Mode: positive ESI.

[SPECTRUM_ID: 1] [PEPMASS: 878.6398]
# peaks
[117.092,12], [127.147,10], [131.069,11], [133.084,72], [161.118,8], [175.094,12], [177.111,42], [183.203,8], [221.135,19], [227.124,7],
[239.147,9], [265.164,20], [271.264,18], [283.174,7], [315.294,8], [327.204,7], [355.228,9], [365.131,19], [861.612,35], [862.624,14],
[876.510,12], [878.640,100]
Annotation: Best ion formula, uncertain: C43H92NO16+. Elutes at 434 s.

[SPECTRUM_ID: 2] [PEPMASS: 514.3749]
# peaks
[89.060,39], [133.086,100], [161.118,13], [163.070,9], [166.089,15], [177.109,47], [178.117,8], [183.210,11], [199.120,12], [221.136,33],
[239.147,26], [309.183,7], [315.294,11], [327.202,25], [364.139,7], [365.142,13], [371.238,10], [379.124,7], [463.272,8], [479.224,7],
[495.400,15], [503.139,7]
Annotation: By mass alone: 133.086 C6H13O3+, 89.060 C4H9O2+. Possible markers: 133.086 (polyethylene glycol unit), 89.060 (polyethylene glycol unit). Elutes at 435 s.

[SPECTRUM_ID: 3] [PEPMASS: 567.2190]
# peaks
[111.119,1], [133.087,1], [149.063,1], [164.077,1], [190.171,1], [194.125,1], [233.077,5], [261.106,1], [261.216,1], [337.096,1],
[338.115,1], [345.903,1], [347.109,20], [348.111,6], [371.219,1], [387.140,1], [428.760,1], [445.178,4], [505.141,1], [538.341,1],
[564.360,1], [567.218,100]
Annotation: Best ion formula, uncertain: C29H36NaO10+. A better scan would help confirm this. Elutes at 437 s.
Annotated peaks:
  233.077 = C11H14NaO4+
  347.109 = C16H20NaO7+
  387.140 = C19H24NaO7+
  567.218 = C29H36NaO10+ (precursor)

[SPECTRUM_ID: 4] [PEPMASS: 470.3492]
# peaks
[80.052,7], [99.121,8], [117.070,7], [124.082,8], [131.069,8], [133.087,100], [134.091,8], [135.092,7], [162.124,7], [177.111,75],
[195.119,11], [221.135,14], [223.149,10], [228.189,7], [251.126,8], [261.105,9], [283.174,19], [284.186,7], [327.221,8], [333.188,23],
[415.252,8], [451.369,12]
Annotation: By mass alone: 117.070 C9H9+. Elutes at 437 s.

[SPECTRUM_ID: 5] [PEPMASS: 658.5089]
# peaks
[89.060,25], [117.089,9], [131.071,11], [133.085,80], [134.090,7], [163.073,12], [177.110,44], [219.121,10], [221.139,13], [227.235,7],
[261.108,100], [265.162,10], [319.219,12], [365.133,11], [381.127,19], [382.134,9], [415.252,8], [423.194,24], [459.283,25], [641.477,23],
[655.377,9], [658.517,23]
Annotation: Ion C33H72NO11+, likely [M+NH4]+ of C33H68O11; structure open. Elutes at 439 s.

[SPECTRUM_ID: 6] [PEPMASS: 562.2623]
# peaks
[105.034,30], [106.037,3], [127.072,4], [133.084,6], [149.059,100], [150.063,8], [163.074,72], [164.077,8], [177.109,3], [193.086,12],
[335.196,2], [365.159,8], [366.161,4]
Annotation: Ion C29H40NO10+, likely [M+NH4]+ of C29H36O10; structure open. Likely class: Benzene and substituted derivatives. Elutes at 439 s.
Annotated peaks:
  105.034 = C7H5O+
  149.059 = C9H9O2+
  163.074 = C10H11O2+
  193.086 = C11H13O3+
  365.159 = C19H25O7+

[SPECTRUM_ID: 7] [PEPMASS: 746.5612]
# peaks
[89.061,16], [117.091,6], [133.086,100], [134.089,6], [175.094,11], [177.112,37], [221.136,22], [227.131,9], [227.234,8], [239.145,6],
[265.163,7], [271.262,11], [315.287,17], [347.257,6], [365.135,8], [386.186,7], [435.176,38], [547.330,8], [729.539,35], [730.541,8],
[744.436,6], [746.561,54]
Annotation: Ion C37H80NO13+, likely [M+NH4]+ of C37H76O13; structure open. A better scan would help confirm this. Elutes at 440 s.
Candidates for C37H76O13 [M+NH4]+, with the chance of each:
  CCCCCCCCCCCCCOCCOCCOCCOCCOCCOCCOCCOCCOCCOCCOCCOCCO (11%)
  something else (89%)
Annotated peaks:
  117.091 = C6H13O2+
  133.086 = C6H13O3+
  177.112 = C8H17O4+
  265.163 = C12H25O6+
  271.262 = C17H35O2+
  315.287 = C19H39O3+
  347.257 = C22H35O3+
  547.330 = C24H51O13+
  746.561 = C37H80NO13+ (precursor)

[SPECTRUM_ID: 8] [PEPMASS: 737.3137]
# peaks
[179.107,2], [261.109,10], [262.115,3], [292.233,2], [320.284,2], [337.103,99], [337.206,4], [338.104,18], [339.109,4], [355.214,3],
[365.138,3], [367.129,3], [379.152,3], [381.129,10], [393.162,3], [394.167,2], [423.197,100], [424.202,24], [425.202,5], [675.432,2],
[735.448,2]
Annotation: Not annotated. Elutes at 440 s.

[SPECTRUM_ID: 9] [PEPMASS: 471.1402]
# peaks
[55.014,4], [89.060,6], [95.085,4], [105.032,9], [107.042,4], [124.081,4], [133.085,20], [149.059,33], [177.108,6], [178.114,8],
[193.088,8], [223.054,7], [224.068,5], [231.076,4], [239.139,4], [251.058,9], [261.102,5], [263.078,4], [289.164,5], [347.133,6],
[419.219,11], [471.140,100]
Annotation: Best ion formula, uncertain: C23H28KO8+. A better scan would help confirm this. Elutes at 441 s.

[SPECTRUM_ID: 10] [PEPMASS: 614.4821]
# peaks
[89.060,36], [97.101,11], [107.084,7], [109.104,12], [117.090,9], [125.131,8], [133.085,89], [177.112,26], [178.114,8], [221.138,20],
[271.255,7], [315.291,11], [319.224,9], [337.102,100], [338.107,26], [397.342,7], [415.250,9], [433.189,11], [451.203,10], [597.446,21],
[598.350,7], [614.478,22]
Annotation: Ion C31H68NO10+, likely [M+NH4]+ of C31H64O10; structure open. Likely class: Organooxygen compounds. Elutes at 441 s.
Annotated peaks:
  89.060 = C4H9O2+
  97.101 = C7H13+
  107.084 = C8H11+
  125.131 = C9H17+
  133.085 = C6H13O3+
  177.112 = C8H17O4+
  221.138 = C10H21O5+
  315.291 = C22H37N+•
  614.478 = C31H68NO10+ (precursor)

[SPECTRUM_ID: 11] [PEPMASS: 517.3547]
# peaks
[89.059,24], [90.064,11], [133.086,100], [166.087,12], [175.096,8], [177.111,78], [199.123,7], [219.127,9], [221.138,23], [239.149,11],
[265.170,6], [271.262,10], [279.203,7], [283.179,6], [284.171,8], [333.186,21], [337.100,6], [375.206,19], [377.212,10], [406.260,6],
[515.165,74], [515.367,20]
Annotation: By mass alone: 133.086 C6H13O3+, 89.059 C4H9O2+. Possible markers: 133.086 (polyethylene glycol unit), 89.059 (polyethylene glycol unit). Elutes at 442 s.

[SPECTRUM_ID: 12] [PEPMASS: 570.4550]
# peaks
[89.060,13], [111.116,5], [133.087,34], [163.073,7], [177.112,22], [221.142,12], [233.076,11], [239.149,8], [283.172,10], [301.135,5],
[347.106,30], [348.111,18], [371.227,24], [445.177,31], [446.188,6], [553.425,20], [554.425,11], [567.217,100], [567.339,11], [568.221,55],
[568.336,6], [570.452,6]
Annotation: Best ion formula, uncertain: C29H64NO9+. A better scan would help confirm this. Much of the strong signal is not assigned to this ion. Elutes at 443 s.

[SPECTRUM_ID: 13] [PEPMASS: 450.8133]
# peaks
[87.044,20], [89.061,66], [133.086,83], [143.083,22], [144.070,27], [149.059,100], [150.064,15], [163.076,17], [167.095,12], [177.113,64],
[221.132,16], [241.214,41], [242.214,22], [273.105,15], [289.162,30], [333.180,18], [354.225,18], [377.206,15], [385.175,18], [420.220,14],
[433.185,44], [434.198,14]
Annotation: By mass alone: 133.086 C6H13O3+, 87.044 C4H7O2+. Possible markers: 133.086 (polyethylene glycol unit). Elutes at 443 s.

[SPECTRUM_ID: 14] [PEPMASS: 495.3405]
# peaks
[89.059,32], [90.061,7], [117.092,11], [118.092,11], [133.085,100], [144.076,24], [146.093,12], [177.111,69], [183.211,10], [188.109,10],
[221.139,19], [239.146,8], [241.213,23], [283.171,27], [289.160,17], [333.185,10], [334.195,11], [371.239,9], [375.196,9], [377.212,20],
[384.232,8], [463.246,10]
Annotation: By mass alone: 144.076 C5H10N3O2+, 89.059 C4H9O2+. Possible markers: 89.059 (polyethylene glycol unit). Elutes at 443 s.

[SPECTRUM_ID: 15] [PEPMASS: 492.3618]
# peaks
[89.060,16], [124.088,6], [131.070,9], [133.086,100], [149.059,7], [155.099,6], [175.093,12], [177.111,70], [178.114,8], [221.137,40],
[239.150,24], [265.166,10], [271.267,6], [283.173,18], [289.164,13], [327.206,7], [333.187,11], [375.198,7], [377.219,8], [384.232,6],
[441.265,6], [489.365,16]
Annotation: By mass alone: 133.086 C6H13O3+, 131.070 C6H11O3+, 89.060 C4H9O2+. Possible markers: 133.086 (polyethylene glycol unit), 89.060 (polyethylene glycol unit). Elutes at 444 s.

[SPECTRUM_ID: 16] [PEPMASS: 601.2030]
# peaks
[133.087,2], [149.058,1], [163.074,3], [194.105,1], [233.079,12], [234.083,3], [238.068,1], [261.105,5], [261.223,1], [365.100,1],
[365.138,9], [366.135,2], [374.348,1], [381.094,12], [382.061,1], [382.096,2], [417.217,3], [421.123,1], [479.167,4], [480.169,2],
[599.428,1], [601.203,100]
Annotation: Best ion formula, uncertain: C32H34NaO10+. A better scan would help confirm this. Elutes at 446 s.
Annotated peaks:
  149.058 = C7H10NaO2+
  163.074 = C10H11O2+
  233.079 = C13H13O4+
  365.138 = C22H21O5+
  381.094 = C19H18NaO7+
  417.217 = C29H30NaO+
  421.123 = C22H22NaO7+
  601.203 = C32H34NaO10+ (precursor)

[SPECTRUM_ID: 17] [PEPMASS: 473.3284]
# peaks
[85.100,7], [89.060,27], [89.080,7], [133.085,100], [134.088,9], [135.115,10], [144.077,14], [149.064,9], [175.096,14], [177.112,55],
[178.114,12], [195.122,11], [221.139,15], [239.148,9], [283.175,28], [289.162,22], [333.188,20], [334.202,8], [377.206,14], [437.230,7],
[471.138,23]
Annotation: By mass alone: 89.060 C4H9O2+, 85.100 C6H13+. Possible markers: 89.060 (polyethylene glycol unit). Elutes at 446 s.

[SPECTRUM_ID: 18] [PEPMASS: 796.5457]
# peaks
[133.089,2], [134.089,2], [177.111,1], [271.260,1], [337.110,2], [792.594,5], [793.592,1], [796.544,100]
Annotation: Best ion formula, uncertain: C44H79NO9P+. A better scan would help confirm this. Elutes at 449 s.

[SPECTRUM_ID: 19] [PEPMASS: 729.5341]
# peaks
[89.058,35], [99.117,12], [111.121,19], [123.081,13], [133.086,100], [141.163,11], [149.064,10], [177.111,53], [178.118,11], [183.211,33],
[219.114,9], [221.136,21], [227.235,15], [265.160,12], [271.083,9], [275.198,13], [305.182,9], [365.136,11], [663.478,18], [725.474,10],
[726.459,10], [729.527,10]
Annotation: Ion C37H77O13+, likely [M+H]+ of C37H76O13; structure open. Likely class: Organooxygen compounds. Elutes at 452 s.
Candidates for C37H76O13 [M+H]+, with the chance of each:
  CCCCCCCCCCCCCOCCOCCOCCOCCOCCOCCOCCOCCOCCOCCOCCOCCO (18%)
  something else (82%)
Annotated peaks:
  99.117 = C7H15+
  123.081 = C8H11O+
  133.086 = C6H13O3+
  141.163 = C10H21+
  177.111 = C8H17O4+
  183.211 = C13H27+
  227.235 = C15H31O+
  729.527 = C37H77O13+ (precursor)

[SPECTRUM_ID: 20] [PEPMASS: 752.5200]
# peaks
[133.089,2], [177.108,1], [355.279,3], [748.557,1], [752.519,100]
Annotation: Best ion formula, uncertain: C42H75NO8P+. A better scan would help confirm this. Elutes at 453 s.

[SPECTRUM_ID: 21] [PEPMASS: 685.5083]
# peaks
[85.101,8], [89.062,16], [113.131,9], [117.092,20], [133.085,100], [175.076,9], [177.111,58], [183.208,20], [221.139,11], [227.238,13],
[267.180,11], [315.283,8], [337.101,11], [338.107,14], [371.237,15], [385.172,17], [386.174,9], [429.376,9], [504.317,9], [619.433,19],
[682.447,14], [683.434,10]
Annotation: Best ion formula, uncertain: C35H73O12+. Likely class: Organooxygen compounds. Elutes at 453 s.
Candidates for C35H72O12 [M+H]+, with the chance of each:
  CCCCCCCCCCCCCOCCOCCOCCOCCOCCOCCOCCOCCOCCOCCOCCO (14%)
  CC(C)CCCCCCCCCCOCCOCCOCCOCCOCCOCCOCCOCCOCCOCCOCCO (6%)
  something else (80%)
Annotated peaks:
  85.101 = C6H13+
  133.085 = C6H13O3+
  177.111 = C8H17O4+
  221.139 = C10H21O5+
  267.180 = C12H27O6+

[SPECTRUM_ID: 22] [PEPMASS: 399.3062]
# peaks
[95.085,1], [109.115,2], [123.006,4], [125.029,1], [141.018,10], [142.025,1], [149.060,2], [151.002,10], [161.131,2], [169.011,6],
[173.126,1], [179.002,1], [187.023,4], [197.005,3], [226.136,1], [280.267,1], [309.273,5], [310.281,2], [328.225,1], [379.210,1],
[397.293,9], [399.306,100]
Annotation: By mass alone: 161.131 C12H17+, 141.018 C6H5O4+, 95.085 C7H11+. Elutes at 453 s.

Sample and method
Source: Homo sapiens
MS platform: maXis
Study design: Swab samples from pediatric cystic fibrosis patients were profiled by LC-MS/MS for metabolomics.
Clinical group: pediatric cystic fibrosis
Method: maXis LC-MS/MS
Data set: Pediatric CF samples
